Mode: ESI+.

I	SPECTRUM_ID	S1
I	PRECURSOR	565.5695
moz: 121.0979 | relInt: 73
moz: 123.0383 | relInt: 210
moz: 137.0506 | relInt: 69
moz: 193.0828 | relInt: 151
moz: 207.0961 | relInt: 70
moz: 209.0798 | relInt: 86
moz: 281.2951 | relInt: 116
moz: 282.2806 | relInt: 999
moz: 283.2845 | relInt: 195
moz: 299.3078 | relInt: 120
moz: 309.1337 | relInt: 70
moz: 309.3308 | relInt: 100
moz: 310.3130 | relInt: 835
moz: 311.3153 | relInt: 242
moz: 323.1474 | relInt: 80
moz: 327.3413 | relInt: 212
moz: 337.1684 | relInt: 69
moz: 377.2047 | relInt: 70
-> Best ion formula, uncertain: C36H73N2O2+. This scan alone may not settle the call. Observed at 720 s.

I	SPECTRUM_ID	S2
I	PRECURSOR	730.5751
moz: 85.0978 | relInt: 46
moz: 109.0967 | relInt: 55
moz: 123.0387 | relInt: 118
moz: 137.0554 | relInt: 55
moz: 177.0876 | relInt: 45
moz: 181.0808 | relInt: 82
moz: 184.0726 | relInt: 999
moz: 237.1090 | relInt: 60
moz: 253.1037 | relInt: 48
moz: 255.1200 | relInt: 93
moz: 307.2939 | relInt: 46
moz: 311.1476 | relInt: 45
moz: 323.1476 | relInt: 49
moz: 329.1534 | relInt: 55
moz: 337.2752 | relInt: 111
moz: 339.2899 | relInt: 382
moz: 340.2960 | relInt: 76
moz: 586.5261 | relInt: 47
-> Ion formula C41H81NO7P+; adduct and structure open. Likely class: Glycerophospholipids. This scan alone may not settle the call. Observed at 703 s.

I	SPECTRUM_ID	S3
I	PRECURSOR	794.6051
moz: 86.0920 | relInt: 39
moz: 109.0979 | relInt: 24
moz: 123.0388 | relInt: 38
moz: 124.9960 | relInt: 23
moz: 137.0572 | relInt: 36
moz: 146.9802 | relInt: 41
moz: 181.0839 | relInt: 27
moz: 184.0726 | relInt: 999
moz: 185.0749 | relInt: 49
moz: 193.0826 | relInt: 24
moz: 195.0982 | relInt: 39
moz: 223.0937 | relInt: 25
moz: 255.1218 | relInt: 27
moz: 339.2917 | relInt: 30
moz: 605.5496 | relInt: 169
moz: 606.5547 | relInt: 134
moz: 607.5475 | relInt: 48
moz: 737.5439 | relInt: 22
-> Tentatively the lipid PC O-38:5 (C46H84NO7P, [M+H]+). This scan alone may not settle the call. Observed at 726 s.

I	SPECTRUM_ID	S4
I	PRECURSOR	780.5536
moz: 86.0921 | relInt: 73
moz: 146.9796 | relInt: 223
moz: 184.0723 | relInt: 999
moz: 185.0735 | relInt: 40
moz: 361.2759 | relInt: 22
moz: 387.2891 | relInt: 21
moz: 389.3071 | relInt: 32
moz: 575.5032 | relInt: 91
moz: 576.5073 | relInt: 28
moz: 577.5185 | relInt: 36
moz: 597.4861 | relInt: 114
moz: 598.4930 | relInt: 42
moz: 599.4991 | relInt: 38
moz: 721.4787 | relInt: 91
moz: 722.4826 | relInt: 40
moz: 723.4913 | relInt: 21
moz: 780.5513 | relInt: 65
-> Fragments: 721.4787 C39H71NaO8P+, 146.9796 C2H5NaO4P+. Best ion formula, uncertain: C42H80NNaO8P+. Likely class: Glycerophospholipids. Observed at 666 s.

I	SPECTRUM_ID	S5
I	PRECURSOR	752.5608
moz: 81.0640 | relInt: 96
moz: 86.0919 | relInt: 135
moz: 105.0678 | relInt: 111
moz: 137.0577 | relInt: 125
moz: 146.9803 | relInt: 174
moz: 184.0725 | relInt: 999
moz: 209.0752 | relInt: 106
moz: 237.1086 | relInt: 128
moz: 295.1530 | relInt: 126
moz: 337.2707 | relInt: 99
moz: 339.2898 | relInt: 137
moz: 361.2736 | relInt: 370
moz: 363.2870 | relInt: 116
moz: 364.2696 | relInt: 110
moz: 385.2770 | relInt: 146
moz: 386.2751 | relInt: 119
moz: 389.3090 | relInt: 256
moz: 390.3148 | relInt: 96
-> Peaks explained: 237.1086 C13H17O4+, 184.0725 C5H15NO4P+, 137.0577 C8H9O2+. Best ion formula, uncertain: C43H79NO7P+. Likely class: Glycerophospholipids. Observed at 643 s.

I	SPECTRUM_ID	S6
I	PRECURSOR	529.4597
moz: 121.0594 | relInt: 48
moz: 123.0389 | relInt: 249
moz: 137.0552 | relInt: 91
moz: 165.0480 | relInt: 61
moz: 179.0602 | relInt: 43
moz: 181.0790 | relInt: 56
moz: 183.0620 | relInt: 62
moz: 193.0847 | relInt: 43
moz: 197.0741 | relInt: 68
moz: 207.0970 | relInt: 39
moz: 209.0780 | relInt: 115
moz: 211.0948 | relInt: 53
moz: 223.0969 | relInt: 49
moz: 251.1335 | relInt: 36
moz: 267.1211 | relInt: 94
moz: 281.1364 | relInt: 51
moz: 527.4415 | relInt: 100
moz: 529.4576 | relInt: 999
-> Best ion formula, uncertain: C33H62NaO3+. Another ion of the same compound would help confirm this. Observed at 722 s.

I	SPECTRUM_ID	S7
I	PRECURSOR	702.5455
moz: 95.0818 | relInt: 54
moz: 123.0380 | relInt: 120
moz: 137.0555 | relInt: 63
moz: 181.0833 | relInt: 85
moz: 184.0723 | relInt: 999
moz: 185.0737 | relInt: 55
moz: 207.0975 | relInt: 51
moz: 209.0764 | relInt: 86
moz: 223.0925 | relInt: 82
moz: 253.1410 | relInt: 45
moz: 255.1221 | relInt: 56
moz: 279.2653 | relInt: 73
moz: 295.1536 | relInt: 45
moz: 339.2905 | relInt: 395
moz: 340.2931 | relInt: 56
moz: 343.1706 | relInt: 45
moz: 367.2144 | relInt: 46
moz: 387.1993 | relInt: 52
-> Best ion formula, uncertain: C39H77NO7P+. Likely class: Glycerophospholipids. Observed at 692 s.

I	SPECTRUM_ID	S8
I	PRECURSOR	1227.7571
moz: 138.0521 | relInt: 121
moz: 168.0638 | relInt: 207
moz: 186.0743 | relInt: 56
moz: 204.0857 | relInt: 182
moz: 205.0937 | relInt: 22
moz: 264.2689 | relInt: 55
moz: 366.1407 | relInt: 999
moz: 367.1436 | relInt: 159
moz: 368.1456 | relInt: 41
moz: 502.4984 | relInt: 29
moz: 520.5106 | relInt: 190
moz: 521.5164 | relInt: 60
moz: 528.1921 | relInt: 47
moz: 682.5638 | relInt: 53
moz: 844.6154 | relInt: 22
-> Peaks explained: 204.0857 C8H14NO5+, 186.0743 C8H12NO4+, 168.0638 C8H10NO3+. [M+H]+ of C60H110N2O23; a weak lead is CCCCCCCCCCCCCC=CC(O)C(COC1OC(CO)C(OC2OC(CO)C(OC3OC(CO)C(O)C(O)C3NC(C)=O)C(OC3OC(CO)C(O)C(O)C3O)C2O)C(O)C1O)NC(=O)CCCCCCCCCCCCCCC or something close to it. Observed at 656 s.

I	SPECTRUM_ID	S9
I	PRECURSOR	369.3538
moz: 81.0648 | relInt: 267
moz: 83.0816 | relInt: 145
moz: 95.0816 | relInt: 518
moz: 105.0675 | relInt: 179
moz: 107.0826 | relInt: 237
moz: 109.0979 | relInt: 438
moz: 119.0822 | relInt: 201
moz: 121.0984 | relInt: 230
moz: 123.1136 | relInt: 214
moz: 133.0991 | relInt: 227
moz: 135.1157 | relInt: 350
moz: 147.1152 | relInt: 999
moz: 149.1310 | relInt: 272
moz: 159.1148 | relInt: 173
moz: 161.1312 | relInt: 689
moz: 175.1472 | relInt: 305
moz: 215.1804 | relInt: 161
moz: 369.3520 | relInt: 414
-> Ion formula C27H45+; adduct and structure open. This scan alone may not settle the call. Observed at 751 s.

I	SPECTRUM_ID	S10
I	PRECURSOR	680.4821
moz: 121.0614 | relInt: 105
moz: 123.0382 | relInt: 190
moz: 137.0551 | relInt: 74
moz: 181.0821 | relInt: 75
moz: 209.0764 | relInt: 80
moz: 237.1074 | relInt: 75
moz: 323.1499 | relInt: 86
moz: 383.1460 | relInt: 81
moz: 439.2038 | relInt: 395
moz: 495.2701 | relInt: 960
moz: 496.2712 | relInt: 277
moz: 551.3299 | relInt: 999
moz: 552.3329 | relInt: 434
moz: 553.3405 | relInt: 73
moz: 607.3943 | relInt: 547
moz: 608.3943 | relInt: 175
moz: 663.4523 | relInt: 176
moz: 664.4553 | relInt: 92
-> Assigned ions: 663.4523 C42H64O4P+, 553.3405 C34H50O4P+, 439.2038 C26H32O4P+. Best ion formula, uncertain: C42H67NO4P+. Observed at 823 s.

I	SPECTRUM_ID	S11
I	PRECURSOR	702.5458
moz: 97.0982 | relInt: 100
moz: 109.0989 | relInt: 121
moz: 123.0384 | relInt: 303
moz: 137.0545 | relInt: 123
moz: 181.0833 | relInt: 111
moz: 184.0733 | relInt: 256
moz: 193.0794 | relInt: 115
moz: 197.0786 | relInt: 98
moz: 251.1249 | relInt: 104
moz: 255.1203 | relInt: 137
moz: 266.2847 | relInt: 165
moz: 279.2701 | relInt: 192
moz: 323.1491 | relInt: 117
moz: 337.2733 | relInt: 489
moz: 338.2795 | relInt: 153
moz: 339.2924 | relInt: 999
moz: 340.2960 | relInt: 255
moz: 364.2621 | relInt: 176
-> Peaks explained: 364.2621 C25H34NO+, 337.2733 C21H37O3+. Best ion formula, uncertain: C39H77NO7P+. Likely class: Glycerophospholipids. Observed at 742 s.

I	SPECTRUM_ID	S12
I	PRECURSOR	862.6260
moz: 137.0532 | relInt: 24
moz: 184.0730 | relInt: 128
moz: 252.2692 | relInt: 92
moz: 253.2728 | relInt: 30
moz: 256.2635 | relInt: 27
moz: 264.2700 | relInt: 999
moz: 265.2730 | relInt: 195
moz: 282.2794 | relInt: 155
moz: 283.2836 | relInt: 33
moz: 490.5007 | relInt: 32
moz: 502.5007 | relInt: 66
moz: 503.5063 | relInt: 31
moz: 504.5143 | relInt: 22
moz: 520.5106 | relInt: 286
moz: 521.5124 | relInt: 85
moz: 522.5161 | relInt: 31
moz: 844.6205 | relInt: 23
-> Fragments: 282.2794 C18H36NO+, 184.0730 C12H10NO+. Tentatively the lipid Hex2Cer 34:1;O2 (C46H87NO13, [M+H]+). Observed at 686 s.

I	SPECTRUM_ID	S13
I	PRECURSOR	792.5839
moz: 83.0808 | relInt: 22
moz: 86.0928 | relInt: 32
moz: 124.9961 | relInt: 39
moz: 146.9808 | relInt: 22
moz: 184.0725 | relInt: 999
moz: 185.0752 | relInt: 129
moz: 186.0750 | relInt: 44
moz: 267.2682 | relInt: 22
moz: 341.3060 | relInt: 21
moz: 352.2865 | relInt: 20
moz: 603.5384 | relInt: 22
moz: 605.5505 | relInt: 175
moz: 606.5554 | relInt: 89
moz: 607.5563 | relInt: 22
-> Best ion formula, uncertain: C46H83NO7P+. This scan alone may not settle the call. Observed at 676 s.

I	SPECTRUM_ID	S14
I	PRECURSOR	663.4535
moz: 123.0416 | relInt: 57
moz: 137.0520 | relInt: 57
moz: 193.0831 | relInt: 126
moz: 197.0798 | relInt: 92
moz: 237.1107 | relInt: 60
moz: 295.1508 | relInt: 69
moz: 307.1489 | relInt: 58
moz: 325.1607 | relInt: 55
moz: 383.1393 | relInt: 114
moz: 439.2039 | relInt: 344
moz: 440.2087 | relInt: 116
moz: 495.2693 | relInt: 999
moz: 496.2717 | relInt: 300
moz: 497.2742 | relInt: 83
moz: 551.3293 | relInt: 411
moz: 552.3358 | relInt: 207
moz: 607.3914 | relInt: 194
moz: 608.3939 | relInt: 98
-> Ion formula C42H64O4P+; adduct and structure open. This scan alone may not settle the call. Observed at 823 s.

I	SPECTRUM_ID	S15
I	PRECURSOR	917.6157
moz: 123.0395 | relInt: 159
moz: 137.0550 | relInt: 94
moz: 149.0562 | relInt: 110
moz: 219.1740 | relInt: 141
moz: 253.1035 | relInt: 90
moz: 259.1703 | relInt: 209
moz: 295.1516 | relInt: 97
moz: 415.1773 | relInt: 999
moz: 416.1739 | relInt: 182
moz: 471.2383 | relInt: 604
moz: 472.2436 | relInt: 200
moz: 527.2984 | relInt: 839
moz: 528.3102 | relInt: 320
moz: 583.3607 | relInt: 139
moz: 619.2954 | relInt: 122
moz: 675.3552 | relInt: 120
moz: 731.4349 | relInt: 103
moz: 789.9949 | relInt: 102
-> Best ion formula, uncertain: C56H85O10+. This scan alone may not settle the call. Observed at 697 s.

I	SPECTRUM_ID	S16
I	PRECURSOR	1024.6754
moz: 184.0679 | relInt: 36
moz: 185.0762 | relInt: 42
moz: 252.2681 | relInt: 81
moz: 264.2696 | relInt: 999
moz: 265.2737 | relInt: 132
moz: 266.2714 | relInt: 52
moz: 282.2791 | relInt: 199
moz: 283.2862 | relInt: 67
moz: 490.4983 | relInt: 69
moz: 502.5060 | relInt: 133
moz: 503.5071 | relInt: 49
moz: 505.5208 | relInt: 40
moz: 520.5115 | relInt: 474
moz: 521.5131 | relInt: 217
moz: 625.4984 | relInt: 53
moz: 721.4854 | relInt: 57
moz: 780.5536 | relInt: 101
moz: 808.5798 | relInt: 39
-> Fragments: 625.4984 C37H69O7+, 490.4983 C33H64NO+, 282.2791 C18H36NO+, 252.2681 C17H34N+. Ion formula C52H98NO18+; adduct and structure open. Observed at 670 s.

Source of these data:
Species: Homo sapiens
MS platform: maXis
Material: sputum
Method: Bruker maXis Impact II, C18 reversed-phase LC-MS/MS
Clinical group: cystic fibrosis
Extract: ethyl acetate and methanol
Project: Longitudinal CF Sputum Samples
